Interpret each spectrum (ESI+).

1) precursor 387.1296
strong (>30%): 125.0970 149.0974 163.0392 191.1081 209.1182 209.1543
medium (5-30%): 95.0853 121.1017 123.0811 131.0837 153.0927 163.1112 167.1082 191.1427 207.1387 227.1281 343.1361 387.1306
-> Ion formula probably C17H23O10+. Retention time: 191 s.
Peak assignments: m/z 95.0853 C7H11+; m/z 121.1017 C9H13+; m/z 123.0811 C8H11O+; m/z 125.0970 C8H13O+; m/z 149.0974 C10H13O+; m/z 163.0392 C9H7O3+; m/z 163.1112 C11H15O+; m/z 191.1081 C12H15O2+; m/z 191.1427 C13H19O+; m/z 207.1387 C13H19O2+; m/z 209.1182 C12H17O3+; m/z 209.1543 C13H21O2+; m/z 227.1281 C12H19O4+; m/z 387.1306 C17H23O10+ precursor

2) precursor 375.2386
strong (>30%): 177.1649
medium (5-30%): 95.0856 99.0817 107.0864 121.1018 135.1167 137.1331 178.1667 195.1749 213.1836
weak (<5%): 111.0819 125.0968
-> [M+H]+ of C19H34O7; a weak lead is Tsangane L 3-glucoside, CC1=C(CCC(C)O)C(C)(C)CC(OC2OC(CO)C(O)C(O)C2O)C1 or something close to it. Retention time: 236 s.
Possible structures for C19H34O7 [M+H]+ (probability): Tsangane L 3-glucoside, CC1=C(CCC(C)O)C(C)(C)CC(OC2OC(CO)C(O)C(O)C2O)C1, p=0.34; CC1=C(CCC(C)OC2OC(CO)C(O)C(O)C2O)C(C)(C)CC(O)C1, p=0.12; something else, p=0.54
Peak assignments: m/z 95.0856 C7H11+; m/z 99.0817 C6H11O+; m/z 107.0864 C8H11+; m/z 121.1018 C9H13+; m/z 135.1167 C10H15+; m/z 137.1331 C10H17+; m/z 177.1649 C13H21+; m/z 195.1749 C13H23O+

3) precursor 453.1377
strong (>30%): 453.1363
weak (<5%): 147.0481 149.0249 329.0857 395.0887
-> Ion formula probably C19H26NaO11+. A better scan would help confirm this. Retention time: 185 s.

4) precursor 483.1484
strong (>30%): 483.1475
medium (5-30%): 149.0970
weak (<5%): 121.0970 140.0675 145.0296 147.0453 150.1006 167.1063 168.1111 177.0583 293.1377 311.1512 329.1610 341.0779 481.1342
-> Likely formula C20H28O12 ([M+Na]+, ion C20H28NaO12+). A better scan would help confirm this. Retention time: 197 s.
Possible structures for C20H28O12 [M+Na]+ (probability): COc1cc(CCCO)cc(OC)c1OC1OC(COC(=O)CC(=O)O)C(O)C(O)C1O (in silico), p=0.14; something else, p=0.86
Peak assignments: m/z 145.0296 C9H5O2+; m/z 147.0453 C9H7O2+; m/z 149.0970 C10H13O+; m/z 167.1063 C10H15O2+; m/z 293.1377 C14H22NaO5+; m/z 329.1610 C16H25O7+; m/z 483.1475 C20H28NaO12+ precursor

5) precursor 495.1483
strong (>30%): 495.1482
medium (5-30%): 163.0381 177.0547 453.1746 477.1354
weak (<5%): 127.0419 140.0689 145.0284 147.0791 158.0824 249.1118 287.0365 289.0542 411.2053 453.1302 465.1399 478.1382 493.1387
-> The ion is C21H28NaO12+. A better scan would help confirm this. Retention time: 217 s.

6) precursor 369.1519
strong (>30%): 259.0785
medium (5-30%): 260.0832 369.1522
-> Likely formula C16H26O8 ([M+Na]+, ion C16H26NaO8+). Retention time: 177 s.
Peak assignments: m/z 259.0785 C9H16NaO7+; m/z 369.1522 C16H26NaO8+ precursor

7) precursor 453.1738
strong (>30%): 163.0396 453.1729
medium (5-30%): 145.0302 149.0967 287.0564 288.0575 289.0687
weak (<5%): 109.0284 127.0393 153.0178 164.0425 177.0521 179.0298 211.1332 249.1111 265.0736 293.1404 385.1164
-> Fragments with one fitting formula: 149.0967 C10H13O+, 127.0393 C6H7O3+. No formula scored well. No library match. Retention time: 231 s.

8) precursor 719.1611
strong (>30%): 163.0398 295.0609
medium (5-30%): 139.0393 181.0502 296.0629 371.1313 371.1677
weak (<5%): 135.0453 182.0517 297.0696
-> Ion formula probably C36H31O16+. Retention time: 240 s.
Possible structures for C36H30O16 [M+H]+ (probability): Rabdosiin, O=C(OC(Cc1ccc(O)c(O)c1)C(=O)O)C1=Cc2cc(O)c(O)cc2C(c2ccc(O)c(O)c2)C1C(=O)OC(Cc1ccc(O)c(O)c1)C(=O)O, p=0.17; Salvianolic acid B, O=C(C=Cc1ccc(O)c2c1C(C(=O)OC(Cc1ccc(O)c(O)c1)C(=O)O)C(c1ccc(O)c(O)c1)O2)OC(Cc1ccc(O)c(O)c1)C(=O)O, p=0.04; O=C(OC(Cc1ccc(O)c(O)c1)C(=O)O)C1=Cc2ccc(O)c(O)c2C(c2ccc(O)c(O)c2)C1C(=O)OC(Cc1ccc(O)c(O)c1)C(=O)O, p=0.03; something else, p=0.76
Peak assignments: m/z 139.0393 C7H7O3+; m/z 163.0398 C9H7O3+; m/z 181.0502 C9H9O4+; m/z 295.0609 C17H11O5+

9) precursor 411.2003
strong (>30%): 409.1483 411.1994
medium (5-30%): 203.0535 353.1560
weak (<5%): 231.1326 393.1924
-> The ion is C19H32NaO8+. A better scan would help confirm this. Retention time: 175 s.

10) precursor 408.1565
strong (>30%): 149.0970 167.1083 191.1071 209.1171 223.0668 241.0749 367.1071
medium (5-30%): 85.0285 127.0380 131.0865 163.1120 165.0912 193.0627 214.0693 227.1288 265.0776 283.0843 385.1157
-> Fragments with one fitting formula: 163.1120 C11H15O+, 149.0970 C10H13O+, 131.0865 C10H11+, 85.0285 C4H5O2+. No formula scored well. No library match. Retention time: 192 s.

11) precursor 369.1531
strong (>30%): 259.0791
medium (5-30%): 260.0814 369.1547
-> Likely formula C16H26O8 ([M+Na]+, ion C16H26NaO8+). Retention time: 179 s.
Peak assignments: m/z 259.0791 C9H16NaO7+; m/z 369.1547 C16H26NaO8+ precursor

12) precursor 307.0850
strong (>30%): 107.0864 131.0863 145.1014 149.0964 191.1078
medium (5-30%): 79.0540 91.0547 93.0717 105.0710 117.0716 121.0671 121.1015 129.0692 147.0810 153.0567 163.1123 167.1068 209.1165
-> Ion formula probably C12H19O7S+. Retention time: 160 s.
Possible structures for C12H18O7S [M+H]+ (probability): Sulfo jasmonate, O=C(O)CC1CCC(=O)C1CC=CCCOS(=O)(=O)O, p=0.24; CC(C=CCC1C(=O)CCC1CC(=O)O)OS(=O)(=O)O, p=0.06; something else, p=0.70
Peak assignments: m/z 79.0540 C6H7+; m/z 91.0547 C7H7+; m/z 105.0710 C8H9+; m/z 107.0864 C8H11+; m/z 121.1015 C9H13+; m/z 129.0692 C10H9+; m/z 131.0863 C10H11+; m/z 145.1014 C11H13+; m/z 147.0810 C10H11O+; m/z 149.0964 C10H13O+; m/z 163.1123 C11H15O+; m/z 167.1068 C10H15O2+

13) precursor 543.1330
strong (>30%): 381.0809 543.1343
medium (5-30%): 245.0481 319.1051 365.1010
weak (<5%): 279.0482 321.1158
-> Ion formula probably C21H28NaO15+. Retention time: 19 s.
Peak assignments: m/z 279.0482 C11H12NaO7+; m/z 321.1158 C11H22NaO9+; m/z 381.0809 C15H18NaO10+; m/z 543.1343 C21H28NaO15+ precursor

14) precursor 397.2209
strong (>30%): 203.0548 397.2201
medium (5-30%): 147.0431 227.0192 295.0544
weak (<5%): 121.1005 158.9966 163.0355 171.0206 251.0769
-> [M+Na]+ of C19H34O7; a weak lead is Tsangane L 3-glucoside, CC1=C(CCC(C)O)C(C)(C)CC(OC2OC(CO)C(O)C(O)C2O)C1 or something close to it. Another ion of the same compound would help confirm this. Retention time: 236 s.
Peak assignments: m/z 203.0548 C8H11O6+; m/z 397.2201 C19H34NaO7+ precursor

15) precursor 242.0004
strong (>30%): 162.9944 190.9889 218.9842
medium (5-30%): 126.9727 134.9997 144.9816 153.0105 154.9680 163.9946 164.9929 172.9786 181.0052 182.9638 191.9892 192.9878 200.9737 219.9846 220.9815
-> Reads as inorganic or metal-containing ion. A better scan would help confirm this. Retention time: 13 s.

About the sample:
Source given for the study: food metagenome
MS platform: maXis
Method: dilution 1x
Material: chocolate mint
Study: GFOP - subsets - Qemistree
Repository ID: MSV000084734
